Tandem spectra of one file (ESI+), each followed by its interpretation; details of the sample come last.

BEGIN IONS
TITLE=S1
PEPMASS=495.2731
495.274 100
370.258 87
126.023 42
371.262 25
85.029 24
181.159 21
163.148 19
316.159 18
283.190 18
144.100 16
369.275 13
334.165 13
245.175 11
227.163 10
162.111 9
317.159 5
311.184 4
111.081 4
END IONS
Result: Ion C22H43N2O8S+, likely [M+H]+ of C22H42N2O8S; structure open. Retention time: 4.3 min.
Ranked candidates for C22H42N2O8S [M+H]+: C[N+](C)(C)CC(CC(=O)[O-])OC(=O)CCCCCCCCCCCC(=O)NCCS(=O)(=O)O (in silico), p=0.21; other, p=0.79

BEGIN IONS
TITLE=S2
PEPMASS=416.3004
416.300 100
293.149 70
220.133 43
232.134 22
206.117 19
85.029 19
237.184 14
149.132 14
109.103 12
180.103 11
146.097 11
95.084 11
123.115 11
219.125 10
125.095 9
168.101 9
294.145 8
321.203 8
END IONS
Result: Tentative composition C22H42NO6+. The call may need more than this one scan. Retention time: 4.3 min.

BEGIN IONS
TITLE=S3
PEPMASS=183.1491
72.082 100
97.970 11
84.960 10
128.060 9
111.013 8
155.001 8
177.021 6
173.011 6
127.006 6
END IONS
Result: Ion C10H19N2O+, likely [M+H]+ of C10H18N2O; structure open. This scan alone may not settle the call. Retention time: 4.3 min.

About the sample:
Organism or sample type: Acinonyx jubatus
MS platform: maXis
This injection: treatment: diet change to new meat diet; time: Pre-transition; material: feces; health: unhealthy; method: C18 positive ESI maXis
Dataset: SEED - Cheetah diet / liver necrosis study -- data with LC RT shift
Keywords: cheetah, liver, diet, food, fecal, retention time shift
